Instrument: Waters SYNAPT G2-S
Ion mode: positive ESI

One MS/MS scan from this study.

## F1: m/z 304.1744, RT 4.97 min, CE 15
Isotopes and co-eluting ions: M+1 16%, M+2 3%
125.0601 (100, C7H9O2+), 304.1749 (41, precursor), 144.1030 (21, C7H14NO2+), 227.0919 (15, C11H15O5+), 126.0627 (8), 115.0763 (7, C6H11O2+), 143.0709 (7, C7H11O3+), 209.8737 (7), 231.0455 (5), 107.0537 (5)
Assignment: Ion formula probably C14H26NO6+. The call may need more than this one scan. Estimated probability 0.79.
Possible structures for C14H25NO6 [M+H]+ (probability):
0.11 CC(O)C(NC(=O)CCCCCCCCC(=O)O)C(=O)O (in silico)
0.89 none of these
